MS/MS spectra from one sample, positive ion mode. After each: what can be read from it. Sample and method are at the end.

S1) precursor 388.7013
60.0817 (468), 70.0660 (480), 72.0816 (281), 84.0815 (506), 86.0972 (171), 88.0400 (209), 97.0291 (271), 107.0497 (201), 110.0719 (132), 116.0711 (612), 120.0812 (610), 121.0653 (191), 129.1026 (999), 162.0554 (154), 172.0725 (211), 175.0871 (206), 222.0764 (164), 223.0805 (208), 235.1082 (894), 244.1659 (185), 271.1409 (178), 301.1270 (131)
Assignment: Small ions: 129.1026 C6H13N2O+, 121.0653 C8H9O+, 120.0812 C8H10N+, 116.0711 C5H10NO2+, 107.0497 C7H7O+, 97.0291 C5H5O2+, 88.0400 C3H6NO2+, 86.0972 C5H12N+, 84.0815 C5H10N+, 72.0816 C4H10N+, 70.0660 C4H8N+, 60.0817 C3H10N+. Possible markers: 120.0812 (phenylalanine immonium), 86.0972 (leucine or isoleucine immonium), 84.0815 (lysine or pipecolate immonium). RT 8.5 min.

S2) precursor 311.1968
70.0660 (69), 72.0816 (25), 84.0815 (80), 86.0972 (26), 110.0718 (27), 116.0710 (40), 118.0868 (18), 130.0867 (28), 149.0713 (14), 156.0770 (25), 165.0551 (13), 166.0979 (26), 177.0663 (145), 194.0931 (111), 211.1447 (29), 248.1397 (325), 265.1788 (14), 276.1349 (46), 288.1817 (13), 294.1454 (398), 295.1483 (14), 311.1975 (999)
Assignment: Tentative composition C16H27N2O4+. This spectrum alone may not be enough to confirm it. RT 8.5 min.

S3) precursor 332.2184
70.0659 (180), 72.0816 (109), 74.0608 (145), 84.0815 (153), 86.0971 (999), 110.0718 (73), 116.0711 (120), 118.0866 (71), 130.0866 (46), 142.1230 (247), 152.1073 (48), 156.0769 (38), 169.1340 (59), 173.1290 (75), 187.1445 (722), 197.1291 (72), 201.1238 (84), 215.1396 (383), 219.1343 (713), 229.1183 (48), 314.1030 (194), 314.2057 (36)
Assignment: [M+H]+ of C15H29N3O5; a weak lead is Ile-Thr-Val, CCC(C)C(N)C(=O)NC(C(=O)NC(C(=O)O)C(C)C)C(C)O or something close to it. Confidence 0.52. RT 8.5 min.
Possible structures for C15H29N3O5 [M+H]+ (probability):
- Ile-Thr-Val, CCC(C)C(N)C(=O)NC(C(=O)NC(C(=O)O)C(C)C)C(C)O: 0.41
- Leu-Thr-Val, CC(C)CC(N)C(=O)NC(C(=O)NC(C(=O)O)C(C)C)C(C)O: 0.07
- something else: 0.52
Peak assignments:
- 229.1183 C10H17N2O4+
- 219.1343 C9H19N2O4+
- 215.1396 C10H19N2O3+
- 201.1238 C9H17N2O3+
- 197.1291 C10H17N2O2+
- 187.1445 C9H19N2O2+
- 173.1290 C8H17N2O2+
- 169.1340 C9H17N2O+
- 152.1073 C9H14NO+
- 142.1230 C8H16NO+
- 130.0866 C6H12NO2+
- 118.0866 C5H12NO2+
- 116.0711 C5H10NO2+
- 110.0718 C5H8N3+
- 86.0971 C5H12N+
- 84.0815 C5H10N+
- 74.0608 C3H8NO+
- 72.0816 C4H10N+
- 70.0659 C4H8N+

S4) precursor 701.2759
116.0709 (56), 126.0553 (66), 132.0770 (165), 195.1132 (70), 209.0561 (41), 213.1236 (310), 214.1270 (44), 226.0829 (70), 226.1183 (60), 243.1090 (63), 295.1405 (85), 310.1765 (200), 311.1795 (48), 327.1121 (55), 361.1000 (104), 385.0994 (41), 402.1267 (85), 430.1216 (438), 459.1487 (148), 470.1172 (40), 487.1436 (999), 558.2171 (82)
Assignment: Small ions: 116.0709 C5H10NO2+. RT 8.5 min.

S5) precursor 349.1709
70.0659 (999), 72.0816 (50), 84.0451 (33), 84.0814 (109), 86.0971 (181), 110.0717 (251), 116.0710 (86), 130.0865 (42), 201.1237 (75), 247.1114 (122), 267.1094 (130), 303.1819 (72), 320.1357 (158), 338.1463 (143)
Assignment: Small ions: 116.0710 C5H10NO2+, 110.0717 C5H8N3+, 86.0971 C5H12N+, 84.0814 C5H10N+, 72.0816 C4H10N+, 70.0659 C4H8N+. Possible markers: 110.0717 (histidine immonium), 86.0971 (leucine or isoleucine immonium), 70.0659 (proline immonium). RT 8.5 min.

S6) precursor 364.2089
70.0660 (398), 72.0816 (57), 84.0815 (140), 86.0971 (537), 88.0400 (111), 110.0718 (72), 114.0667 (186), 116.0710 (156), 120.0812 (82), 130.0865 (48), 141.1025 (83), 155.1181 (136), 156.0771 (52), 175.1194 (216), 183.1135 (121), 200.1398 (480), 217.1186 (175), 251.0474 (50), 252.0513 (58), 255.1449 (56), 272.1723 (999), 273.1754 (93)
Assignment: Small ions: 156.0771 C6H10N3O2+, 120.0812 C8H10N+, 116.0710 C5H10NO2+, 114.0667 C4H8N3O+, 110.0718 C5H8N3+, 88.0400 C3H6NO2+, 86.0971 C5H12N+, 84.0815 C5H10N+, 72.0816 C4H10N+, 70.0660 C4H8N+. Possible markers: 86.0971 (leucine or isoleucine immonium), 70.0660 (proline immonium). RT 8.5 min.

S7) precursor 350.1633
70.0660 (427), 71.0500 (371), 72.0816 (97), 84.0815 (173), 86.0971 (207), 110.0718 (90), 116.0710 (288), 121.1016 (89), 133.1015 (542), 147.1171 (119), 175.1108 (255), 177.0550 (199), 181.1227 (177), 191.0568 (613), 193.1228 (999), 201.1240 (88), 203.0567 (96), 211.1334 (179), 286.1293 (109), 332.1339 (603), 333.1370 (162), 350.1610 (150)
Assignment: Small ions: 147.1171 C11H15+, 133.1015 C10H13+, 121.1016 C9H13+, 116.0710 C5H10NO2+, 110.0718 C5H8N3+, 86.0971 C5H12N+, 84.0815 C5H10N+, 72.0816 C4H10N+, 71.0500 C4H7O+, 70.0660 C4H8N+. Possible markers: 86.0971 (leucine or isoleucine immonium), 84.0815 (lysine or pipecolate immonium), 70.0660 (proline immonium). RT 8.5 min.

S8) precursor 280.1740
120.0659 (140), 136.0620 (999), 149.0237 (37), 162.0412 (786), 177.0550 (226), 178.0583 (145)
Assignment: Tentative composition C15H23N2O3+. The selected precursor is its M+1 isotope peak. RT 8.6 min.

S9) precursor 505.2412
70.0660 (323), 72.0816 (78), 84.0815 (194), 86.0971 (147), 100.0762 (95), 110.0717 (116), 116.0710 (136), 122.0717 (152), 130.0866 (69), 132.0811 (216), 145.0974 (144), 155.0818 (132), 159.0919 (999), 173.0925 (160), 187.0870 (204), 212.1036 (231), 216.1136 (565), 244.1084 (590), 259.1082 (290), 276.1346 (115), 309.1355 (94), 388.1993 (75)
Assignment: Tentative composition C23H33N6O7+. Confidence 0.57. RT 8.7 min.
Peak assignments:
- 388.1993 C19H26N5O4+
- 276.1346 C14H18N3O3+
- 259.1082 C14H15N2O3+
- 244.1084 C13H14N3O2+
- 216.1136 C12H14N3O+
- 212.1036 C9H14N3O3+
- 187.0870 C11H11N2O+
- 173.0925 C7H13N2O3+
- 159.0919 C10H11N2+
- 155.0818 C7H11N2O2+
- 145.0974 C6H13N2O2+
- 132.0811 C9H10N+
- 130.0866 C6H12NO2+
- 122.0717 C6H8N3+
- 116.0710 C5H10NO2+
- 110.0717 C5H8N3+
- 100.0762 C5H10NO+
- 86.0971 C5H12N+
- 84.0815 C5H10N+
- 72.0816 C4H10N+
- 70.0660 C4H8N+

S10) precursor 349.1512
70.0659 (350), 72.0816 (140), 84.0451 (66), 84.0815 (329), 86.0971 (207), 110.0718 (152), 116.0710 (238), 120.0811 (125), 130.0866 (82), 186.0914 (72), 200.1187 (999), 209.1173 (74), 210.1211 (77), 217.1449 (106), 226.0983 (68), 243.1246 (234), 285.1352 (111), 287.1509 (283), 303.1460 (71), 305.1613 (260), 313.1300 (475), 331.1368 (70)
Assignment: Tentative composition C16H21N4O5+. Confidence 0.57. RT 8.7 min.
Peak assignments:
- 313.1300 C16H17N4O3+
- 305.1613 C15H21N4O3+
- 303.1460 C15H19N4O3+
- 287.1509 C15H19N4O2+
- 285.1352 C15H17N4O2+
- 226.0983 C13H12N3O+
- 209.1173 C12H17O3+
- 200.1187 C12H14N3+
- 186.0914 C12H12NO+
- 130.0866 C6H12NO2+
- 120.0811 C8H10N+
- 116.0710 C5H10NO2+
- 110.0718 C5H8N3+
- 86.0971 C5H12N+
- 84.0815 C5H10N+
- 84.0451 C4H6NO+
- 72.0816 C4H10N+
- 70.0659 C4H8N+

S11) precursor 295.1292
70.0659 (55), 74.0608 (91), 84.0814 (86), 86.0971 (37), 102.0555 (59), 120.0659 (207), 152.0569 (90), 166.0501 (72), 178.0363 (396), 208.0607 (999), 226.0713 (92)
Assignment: C14H19N2O5+; most likely C14H18N2O5 as [M+H]+. No structure assigned. Confidence 0.80. RT 8.7 min.
Peak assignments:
- 226.0713 C10H12NO5+
- 208.0607 C10H10NO4+
- 166.0501 C8H8NO3+
- 152.0569 C4H10NO5+
- 120.0659 C4H10NO3+
- 102.0555 C4H8NO2+
- 84.0814 C5H10N+
- 74.0608 C3H8NO+
- 70.0659 C4H8N+

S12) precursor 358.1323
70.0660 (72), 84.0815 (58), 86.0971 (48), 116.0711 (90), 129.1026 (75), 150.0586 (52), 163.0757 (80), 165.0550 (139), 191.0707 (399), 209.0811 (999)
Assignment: Tentative composition C16H24NO6S+. Confidence 0.78. RT 8.8 min.
Peak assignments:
- 209.0811 C11H13O4+
- 191.0707 C11H11O3+
- 165.0550 C9H9O3+
- 163.0757 C10H11O2+
- 150.0586 C5H12NO2S+
- 116.0711 C5H10NO2+
- 86.0971 C5H12N+
- 84.0815 C5H10N+
- 70.0660 C4H8N+

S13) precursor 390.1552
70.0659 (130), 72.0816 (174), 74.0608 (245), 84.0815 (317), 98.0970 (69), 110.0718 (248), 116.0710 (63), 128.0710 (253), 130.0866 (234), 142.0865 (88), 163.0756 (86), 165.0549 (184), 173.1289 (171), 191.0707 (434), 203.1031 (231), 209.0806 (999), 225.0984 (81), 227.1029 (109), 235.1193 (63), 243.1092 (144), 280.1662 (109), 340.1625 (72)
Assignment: C20H24NO7+; most likely C20H23NO7 as [M+H]+. No structure assigned. RT 8.8 min.

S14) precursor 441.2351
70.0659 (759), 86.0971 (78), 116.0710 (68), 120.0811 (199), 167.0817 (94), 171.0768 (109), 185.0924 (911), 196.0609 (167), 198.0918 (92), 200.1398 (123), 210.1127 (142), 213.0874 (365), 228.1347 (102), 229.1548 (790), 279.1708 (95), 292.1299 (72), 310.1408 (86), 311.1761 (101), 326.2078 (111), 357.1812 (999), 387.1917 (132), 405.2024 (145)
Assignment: C20H33N4O7+; most likely C20H32N4O7 as [M+H]+. No structure assigned. Confidence 0.98. RT 8.9 min.
Peak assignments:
- 326.2078 C16H28N3O4+
- 311.1761 C19H23N2O2+
- 310.1408 C14H20N3O5+
- 292.1299 C14H18N3O4+
- 279.1708 C15H23N2O3+
- 229.1548 C11H21N2O3+
- 228.1347 C10H18N3O3+
- 213.0874 C9H13N2O4+
- 210.1127 C11H16NO3+
- 200.1398 C9H18N3O2+
- 198.0918 C13H12NO+
- 196.0609 C9H10NO4+
- 185.0924 C8H13N2O3+
- 171.0768 C7H11N2O3+
- 167.0817 C8H11N2O2+
- 120.0811 C8H10N+
- 116.0710 C5H10NO2+
- 86.0971 C5H12N+
- 70.0659 C4H8N+

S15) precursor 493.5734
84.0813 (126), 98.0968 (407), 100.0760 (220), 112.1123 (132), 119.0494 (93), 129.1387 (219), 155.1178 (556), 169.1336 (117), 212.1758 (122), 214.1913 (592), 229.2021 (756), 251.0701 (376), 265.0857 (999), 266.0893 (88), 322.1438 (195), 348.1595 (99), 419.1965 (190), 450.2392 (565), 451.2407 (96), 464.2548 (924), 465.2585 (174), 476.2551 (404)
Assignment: Small ions: 129.1387 C7H17N2+, 112.1123 C7H14N+, 100.0760 C5H10NO+, 98.0968 C6H12N+, 84.0813 C5H10N+. RT 8.9 min.

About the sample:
Source: Mus musculus
Instrument: Q-Exactive
Preparation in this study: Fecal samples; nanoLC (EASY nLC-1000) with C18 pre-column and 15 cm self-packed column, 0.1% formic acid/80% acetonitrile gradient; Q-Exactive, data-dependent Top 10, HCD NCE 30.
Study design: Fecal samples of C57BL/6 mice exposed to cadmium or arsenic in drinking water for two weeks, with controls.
Time: 2 weeks exposure
Method: nanoLC Q-Exactive positive DDA
Material: feces
Strain: C57BL/6
Medium: drinking water
Dataset: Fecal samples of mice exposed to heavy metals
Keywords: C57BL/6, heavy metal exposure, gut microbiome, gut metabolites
